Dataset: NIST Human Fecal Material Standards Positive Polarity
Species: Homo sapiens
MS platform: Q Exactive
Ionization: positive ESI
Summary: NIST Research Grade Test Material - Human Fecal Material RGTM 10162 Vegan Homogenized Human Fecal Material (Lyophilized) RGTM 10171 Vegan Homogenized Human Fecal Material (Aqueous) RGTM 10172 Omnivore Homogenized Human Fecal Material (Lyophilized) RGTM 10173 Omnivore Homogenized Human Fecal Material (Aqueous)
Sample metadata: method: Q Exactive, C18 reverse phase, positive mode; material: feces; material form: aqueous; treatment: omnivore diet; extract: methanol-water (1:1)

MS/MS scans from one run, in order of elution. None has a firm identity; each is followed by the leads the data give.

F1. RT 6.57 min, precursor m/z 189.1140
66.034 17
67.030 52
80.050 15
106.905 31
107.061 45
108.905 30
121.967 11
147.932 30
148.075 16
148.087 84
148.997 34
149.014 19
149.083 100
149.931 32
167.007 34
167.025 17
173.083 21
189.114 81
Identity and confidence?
Tentative composition C10H13N4+. Estimated probability 0.69.
Peaks:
  m/z 189.114 precursor
  m/z 173.083 C9H9N4+ (CH4 lost)
  m/z 149.083 C7H9N4+ (C3H4 lost)
  m/z 148.087 C8H10N3+ (C2H3N lost)
  m/z 148.075 C7H8N4+•
  m/z 107.061 C6H7N2+ (C4H6N2 lost)
  m/z 80.050 C5H6N+ (C5H7N3 lost)
  m/z 67.030 C3H3N2+ (C7H10N2 lost)
  m/z 66.034 C4H4N+ (C6H9N3 lost)

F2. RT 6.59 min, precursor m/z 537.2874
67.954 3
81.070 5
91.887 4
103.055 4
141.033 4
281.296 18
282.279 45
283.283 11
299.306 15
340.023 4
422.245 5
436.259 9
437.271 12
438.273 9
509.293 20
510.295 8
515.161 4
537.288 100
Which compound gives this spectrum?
Losses from the precursor: CO to 509.293. Small ions: 103.055 C8H7+, 81.070 C6H9+.

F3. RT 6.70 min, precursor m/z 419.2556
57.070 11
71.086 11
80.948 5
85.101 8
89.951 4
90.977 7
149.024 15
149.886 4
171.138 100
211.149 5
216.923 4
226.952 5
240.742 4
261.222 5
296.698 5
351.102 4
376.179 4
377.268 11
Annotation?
Ion C23H40KO4+, likely [M+K]+ of C23H40O4; structure open. This ion alone may not settle the call. Estimated probability 0.72.
Peaks:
  m/z 261.222 C18H29O+ (C5H11KO3 lost)
  m/z 211.149 C16H19+
  m/z 171.138 C10H19O2+
  m/z 85.101 C6H13+
  m/z 71.086 C5H11+
  m/z 57.070 C4H9+

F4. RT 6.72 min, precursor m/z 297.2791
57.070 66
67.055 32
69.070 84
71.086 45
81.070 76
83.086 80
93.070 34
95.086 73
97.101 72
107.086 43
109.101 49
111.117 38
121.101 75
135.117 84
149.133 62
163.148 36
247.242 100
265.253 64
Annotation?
Tentatively the lipid FA 18:1 methyl ester (C19H36O2, [M+H]+). Estimated probability 0.65.
Peaks:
  m/z 265.253 C18H33O+ (CH4O lost)
  m/z 247.242 C18H31+ (CH6O2 lost)
  m/z 163.148 C12H19+ (C7H18O2 lost)
  m/z 149.133 C11H17+ (C8H20O2 lost)
  m/z 135.117 C10H15+ (C9H22O2 lost)
  m/z 121.101 C9H13+ (C10H24O2 lost)
  m/z 111.117 C8H15+ (C11H22O2 lost)
  m/z 109.101 C8H13+ (C11H24O2 lost)
  m/z 107.086 C8H11+ (C11H26O2 lost)
  m/z 97.101 C7H13+
  m/z 95.086 C7H11+
  m/z 93.070 C7H9+
  m/z 83.086 C6H11+
  m/z 81.070 C6H9+
  m/z 71.086 C5H11+
  m/z 69.070 C5H9+
  m/z 67.055 C5H7+
  m/z 57.070 C4H9+

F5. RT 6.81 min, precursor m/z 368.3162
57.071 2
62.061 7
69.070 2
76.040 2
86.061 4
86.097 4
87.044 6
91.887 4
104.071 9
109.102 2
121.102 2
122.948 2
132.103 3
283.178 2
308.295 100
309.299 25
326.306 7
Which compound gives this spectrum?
[M+H]+ of C22H41NO3; a weak lead is 2-[[(Z)-octadec-9-enoyl]amino]ethyl acetate, CCCCCCCCC=CCCCCCCCC(=O)NCCOC(C)=O or something close to it. Estimated probability 0.61.
Structure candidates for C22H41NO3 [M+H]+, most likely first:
  2-[[(Z)-octadec-9-enoyl]amino]ethyl acetate, CCCCCCCCC=CCCCCCCCC(=O)NCCOC(C)=O: 61%
  something else: 39%
Peaks:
  m/z 326.306 C20H40NO2+ (C2H2O lost)
  m/z 308.295 C20H38NO+ (C2H4O2 lost)
  m/z 104.071 C4H10NO2+
  m/z 87.044 C4H7O2+
  m/z 86.097 C5H12N+
  m/z 62.061 C2H8NO+

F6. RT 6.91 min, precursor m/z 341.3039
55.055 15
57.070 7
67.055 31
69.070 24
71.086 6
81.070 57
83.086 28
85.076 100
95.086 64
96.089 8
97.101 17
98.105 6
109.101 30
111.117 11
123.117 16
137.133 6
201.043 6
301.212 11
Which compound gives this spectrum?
Tentative composition C21H41O3+. Estimated probability 0.83.
Peaks:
  m/z 137.133 C10H17+
  m/z 123.117 C9H15+
  m/z 111.117 C8H15+
  m/z 109.101 C8H13+
  m/z 97.101 C7H13+
  m/z 95.086 C7H11+
  m/z 83.086 C6H11+
  m/z 81.070 C6H9+
  m/z 71.086 C5H11+
  m/z 69.070 C5H9+
  m/z 67.055 C5H7+
  m/z 57.070 C4H9+
  m/z 55.055 C4H7+

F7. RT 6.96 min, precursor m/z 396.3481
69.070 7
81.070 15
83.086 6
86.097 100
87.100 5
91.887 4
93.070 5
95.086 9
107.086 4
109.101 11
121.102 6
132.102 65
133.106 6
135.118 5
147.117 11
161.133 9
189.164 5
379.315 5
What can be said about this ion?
Likely the lipid FA 18:1 amide of leucine (C24H45NO3, [M+H]+). Estimated probability 0.79.
Peaks:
  m/z 189.164 C14H21+
  m/z 161.133 C12H17+
  m/z 147.117 C11H15+
  m/z 135.118 C10H15+
  m/z 132.102 C6H14NO2+
  m/z 121.102 C9H13+
  m/z 109.101 C8H13+
  m/z 107.086 C8H11+
  m/z 95.086 C7H11+
  m/z 93.070 C7H9+
  m/z 86.097 C5H12N+
  m/z 83.086 C6H11+
  m/z 81.070 C6H9+
  m/z 69.070 C5H9+

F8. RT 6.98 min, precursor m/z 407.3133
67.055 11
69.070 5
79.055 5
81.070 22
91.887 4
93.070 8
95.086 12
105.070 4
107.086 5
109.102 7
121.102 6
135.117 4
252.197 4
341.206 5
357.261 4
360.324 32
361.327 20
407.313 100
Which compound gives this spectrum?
Small ions: 135.117 C10H15+, 121.102 C9H13+, 109.102 C8H13+, 107.086 C8H11+, 105.070 C8H9+, 95.086 C7H11+, 93.070 C7H9+, 81.070 C6H9+, 79.055 C6H7+, 69.070 C5H9+, 67.055 C5H7+.

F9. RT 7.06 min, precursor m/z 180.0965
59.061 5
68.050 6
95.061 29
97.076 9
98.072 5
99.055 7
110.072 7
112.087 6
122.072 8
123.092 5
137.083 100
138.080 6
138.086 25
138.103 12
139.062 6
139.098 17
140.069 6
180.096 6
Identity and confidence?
Ion C8H11N4O+, likely [M+H]+ of C8H10N4O; structure open. What was isolated is the M+1 isotope of that ion. Estimated probability 0.79.

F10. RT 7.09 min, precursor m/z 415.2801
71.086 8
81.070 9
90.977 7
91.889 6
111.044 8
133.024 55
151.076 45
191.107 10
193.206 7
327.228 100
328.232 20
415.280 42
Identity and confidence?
Small ions: 111.044 C6H7O2+, 81.070 C6H9+, 71.086 C5H11+.

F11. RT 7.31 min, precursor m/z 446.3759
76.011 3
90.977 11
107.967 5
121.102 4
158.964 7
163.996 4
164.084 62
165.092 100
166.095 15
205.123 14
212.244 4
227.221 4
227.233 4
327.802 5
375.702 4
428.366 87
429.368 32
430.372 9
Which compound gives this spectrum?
Losses from the precursor: H2O to 428.366. Tentative formulas, best first: C27H48N3O2+, score 0.65. If right, neutral C27H47N3O2, [M+H]+. Under C27H48N3O2+: main product ions: 428.366 C27H46N3O+, 205.123 C13H17O2+, 165.092 C10H13O2+, 121.102 C9H13+.

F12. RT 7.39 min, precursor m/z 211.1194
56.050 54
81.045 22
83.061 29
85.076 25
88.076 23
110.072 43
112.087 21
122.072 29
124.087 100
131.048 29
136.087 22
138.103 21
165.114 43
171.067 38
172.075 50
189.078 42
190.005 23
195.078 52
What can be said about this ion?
Tentative composition C9H15N4O2+. Estimated probability 0.53.
Peaks:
  m/z 165.114 C8H13N4+ (CH2O2 lost)
  m/z 138.103 C7H12N3+ (C2H3NO2 lost)
  m/z 136.087 C7H10N3+ (C2H5NO2 lost)
  m/z 131.048 C7H5N3+•
  m/z 124.087 C6H10N3+ (C3H5NO2 lost)
  m/z 122.072 C6H8N3+ (C3H7NO2 lost)
  m/z 112.087 C5H10N3+ (C4H5NO2 lost)
  m/z 110.072 C5H8N3+ (C4H7NO2 lost)
  m/z 88.076 C4H10NO+ (C5H5N3O lost)
  m/z 85.076 C4H9N2+ (C5H6N2O2 lost)
  m/z 83.061 C4H7N2+ (C5H8N2O2 lost)
  m/z 81.045 C4H5N2+ (C5H10N2O2 lost)
  m/z 56.050 C3H6N+ (C6H9N3O2 lost)

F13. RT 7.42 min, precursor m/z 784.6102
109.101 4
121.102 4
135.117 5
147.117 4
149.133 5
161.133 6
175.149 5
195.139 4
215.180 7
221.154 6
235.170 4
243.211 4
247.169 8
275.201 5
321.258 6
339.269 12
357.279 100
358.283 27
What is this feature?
Tentative composition C48H82NO7+. Estimated probability 0.54.
Structure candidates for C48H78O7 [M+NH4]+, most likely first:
  CC(CCC(=O)O)C1CCC2C3C(O)CC4CC(OC(=O)CCC(C)C5CCC6C7CCC8CC(O)CCC8(C)C7CC(O)C56C)CCC4(C)C3CCC12C: 15%
  CC(CCC(=O)OC1CCC2(C)C(C1)CC(O)C1C2CCC2(C)C(C(C)CCC(=O)O)CCC12)C1CCC2C3C(O)CC4CC(O)CCC4(C)C3CCC12C: 12%
  CC(CCC(=O)OC(=O)CCC(C)C1CCC2C3C(O)CC4CC(O)CCC4(C)C3CCC12C)C1CCC2C3C(O)CC4CC(O)CCC4(C)C3CCC12C: 3%
  something else: 70%
Peaks:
  m/z 357.279 C24H37O2+
  m/z 339.269 C24H35O+
  m/z 321.258 C24H33+
  m/z 275.201 C18H27O2+
  m/z 247.169 C16H23O2+
  m/z 243.211 C18H27+
  m/z 221.154 C14H21O2+
  m/z 215.180 C16H23+
  m/z 195.139 C12H19O2+
  m/z 175.149 C13H19+
  m/z 161.133 C12H17+
  m/z 149.133 C11H17+
  m/z 147.117 C11H15+
  m/z 135.117 C10H15+
  m/z 109.101 C8H13+

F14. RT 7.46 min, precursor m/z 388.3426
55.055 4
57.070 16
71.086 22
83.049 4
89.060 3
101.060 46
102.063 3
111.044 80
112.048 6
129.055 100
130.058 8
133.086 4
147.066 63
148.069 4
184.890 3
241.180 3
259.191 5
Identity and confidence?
Ion C22H46NO4+, likely [M+NH4]+ of C22H42O4; structure open. Estimated probability 0.73.
Structure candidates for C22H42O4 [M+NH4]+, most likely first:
  Di(2-ethylhexyl) adipate, CCCCC(CC)COC(=O)CCCCC(=O)OCC(CC)CCCC: 22%
  6-hexadecan-7-yloxy-6-oxohexanoic acid, CCCCCCCCCC(CCCCCC)OC(=O)CCCCC(=O)O: 4%
  dioctan-2-yl hexanedioate, CCCCCCC(C)OC(=O)CCCCC(=O)OC(C)CCCCCC: 4%
  something else: 70%
Peaks:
  m/z 259.191 C14H27O4+ (C8H19N lost)
  m/z 147.066 C6H11O4+
  m/z 129.055 C6H9O3+
  m/z 111.044 C6H7O2+
  m/z 101.060 C5H9O2+
  m/z 83.049 C5H7O+
  m/z 71.086 C5H11+
  m/z 57.070 C4H9+
  m/z 55.055 C4H7+

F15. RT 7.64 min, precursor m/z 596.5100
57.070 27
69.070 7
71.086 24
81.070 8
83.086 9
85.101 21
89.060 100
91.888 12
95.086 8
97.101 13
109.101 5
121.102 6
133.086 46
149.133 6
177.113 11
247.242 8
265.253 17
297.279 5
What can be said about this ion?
Ion C32H70NO8+, likely [M+NH4]+ of C32H66O8; structure open. Estimated probability 0.81.
Structure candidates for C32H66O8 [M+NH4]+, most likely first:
  CCCCCCCCCCCCCCCCCCOCCOCCOCCOCCOCCOCCOCCO: 49%
  something else: 51%
Peaks:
  m/z 297.279 C19H37O2+
  m/z 265.253 C18H33O+
  m/z 247.242 C18H31+
  m/z 149.133 C11H17+
  m/z 121.102 C9H13+
  m/z 109.101 C8H13+
  m/z 97.101 C7H13+
  m/z 95.086 C7H11+
  m/z 85.101 C6H13+
  m/z 83.086 C6H11+
  m/z 81.070 C6H9+
  m/z 71.086 C5H11+
  m/z 69.070 C5H9+
  m/z 57.070 C4H9+

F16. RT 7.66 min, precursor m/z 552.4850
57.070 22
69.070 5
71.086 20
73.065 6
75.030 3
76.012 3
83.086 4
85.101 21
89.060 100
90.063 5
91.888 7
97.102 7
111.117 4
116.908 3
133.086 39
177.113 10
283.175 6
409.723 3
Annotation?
[M+NH4]+ of C30H62O7; a weak lead is CCCCCCCCCCCCCCCCCCOCCOCCOCCOCCOCCOCCO or something close to it. Likely class: Organooxygen compounds. Estimated probability 0.65.
Structure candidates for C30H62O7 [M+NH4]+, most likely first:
  CCCCCCCCCCCCCCCCCCOCCOCCOCCOCCOCCOCCO: 65%
  something else: 35%
Peaks:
  m/z 283.175 C12H27O7+
  m/z 111.117 C8H15+
  m/z 97.102 C7H13+
  m/z 85.101 C6H13+
  m/z 83.086 C6H11+
  m/z 73.065 C4H9O+
  m/z 71.086 C5H11+
  m/z 69.070 C5H9+
  m/z 57.070 C4H9+

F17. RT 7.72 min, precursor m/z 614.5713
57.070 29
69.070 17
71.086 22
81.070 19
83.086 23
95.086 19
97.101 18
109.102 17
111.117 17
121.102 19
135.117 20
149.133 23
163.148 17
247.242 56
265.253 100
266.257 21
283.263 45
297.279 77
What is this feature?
[M+NH4]+ of C37H72O5; a weak lead is (18-methoxy-18-oxooctadecan-7-yl) 12-hydroxyoctadecanoate, CCCCCCC(O)CCCCCCCCCCC(=O)OC(CCCCCC)CCCCCCCCCCC(=O)OC or something close to it. Estimated probability 0.52.
Structure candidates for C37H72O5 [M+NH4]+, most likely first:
  (18-methoxy-18-oxooctadecan-7-yl) 12-hydroxyoctadecanoate, CCCCCCC(O)CCCCCCCCCCC(=O)OC(CCCCCC)CCCCCCCCCCC(=O)OC: 20%
  something else: 80%
Peaks:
  m/z 297.279 C19H37O2+
  m/z 283.263 C18H35O2+
  m/z 265.253 C18H33O+
  m/z 247.242 C18H31+
  m/z 163.148 C12H19+
  m/z 149.133 C11H17+
  m/z 135.117 C10H15+
  m/z 121.102 C9H13+
  m/z 111.117 C8H15+
  m/z 109.102 C8H13+
  m/z 97.101 C7H13+
  m/z 95.086 C7H11+
  m/z 83.086 C6H11+
  m/z 81.070 C6H9+
  m/z 71.086 C5H11+
  m/z 69.070 C5H9+
  m/z 57.070 C4H9+

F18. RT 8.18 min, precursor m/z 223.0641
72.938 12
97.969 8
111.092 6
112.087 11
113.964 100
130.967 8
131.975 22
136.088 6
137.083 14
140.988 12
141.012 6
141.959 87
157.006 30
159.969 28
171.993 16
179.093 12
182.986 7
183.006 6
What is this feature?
Small ions: 137.083 C6H9N4+, 136.088 C7H10N3+, 111.092 C6H11N2+.

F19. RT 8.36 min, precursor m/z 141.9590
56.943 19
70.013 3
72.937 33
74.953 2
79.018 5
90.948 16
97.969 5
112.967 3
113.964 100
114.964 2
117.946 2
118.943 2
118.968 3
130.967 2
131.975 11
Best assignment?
Reads as inorganic or metal-containing ion. Estimated probability 0.80.

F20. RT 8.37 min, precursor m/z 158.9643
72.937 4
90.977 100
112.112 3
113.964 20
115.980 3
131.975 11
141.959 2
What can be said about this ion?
Reads as inorganic or metal-containing ion. Estimated probability 0.80.

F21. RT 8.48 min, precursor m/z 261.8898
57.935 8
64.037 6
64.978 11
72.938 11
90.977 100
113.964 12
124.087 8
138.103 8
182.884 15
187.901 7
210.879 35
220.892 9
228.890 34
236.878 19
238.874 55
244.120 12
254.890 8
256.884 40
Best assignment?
Reads as inorganic or metal-containing ion. Estimated probability 0.80.

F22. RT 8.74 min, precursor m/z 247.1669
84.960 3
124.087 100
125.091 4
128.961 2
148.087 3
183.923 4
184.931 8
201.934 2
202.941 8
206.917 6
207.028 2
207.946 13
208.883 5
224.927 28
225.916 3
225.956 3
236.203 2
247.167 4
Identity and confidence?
Tentative composition C12H19N6+. This ion alone may not settle the call. Estimated probability 0.89.
Peaks:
  m/z 247.167 precursor
  m/z 124.087 C6H10N3+ (C6H9N3 lost)

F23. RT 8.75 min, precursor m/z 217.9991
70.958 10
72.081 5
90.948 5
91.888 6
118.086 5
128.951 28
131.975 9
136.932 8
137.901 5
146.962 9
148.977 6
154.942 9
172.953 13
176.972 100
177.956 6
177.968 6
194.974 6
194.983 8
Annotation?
Reads as inorganic or metal-containing ion. Estimated probability 0.80.

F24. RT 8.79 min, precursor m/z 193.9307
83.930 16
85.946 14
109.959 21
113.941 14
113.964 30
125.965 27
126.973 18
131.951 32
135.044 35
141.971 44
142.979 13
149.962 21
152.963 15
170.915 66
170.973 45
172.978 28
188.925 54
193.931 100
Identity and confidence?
Reads as inorganic or metal-containing ion. Estimated probability 0.80.

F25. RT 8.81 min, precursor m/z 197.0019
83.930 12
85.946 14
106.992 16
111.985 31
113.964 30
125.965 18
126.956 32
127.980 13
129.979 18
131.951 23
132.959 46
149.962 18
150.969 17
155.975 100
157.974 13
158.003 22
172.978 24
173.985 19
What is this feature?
Reads as inorganic or metal-containing ion. Estimated probability 0.80.

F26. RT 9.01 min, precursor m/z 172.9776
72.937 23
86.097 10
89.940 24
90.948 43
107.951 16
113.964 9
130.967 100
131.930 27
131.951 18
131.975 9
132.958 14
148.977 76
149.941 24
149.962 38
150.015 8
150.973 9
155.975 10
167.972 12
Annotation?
Reads as inorganic or metal-containing ion. Estimated probability 0.80.
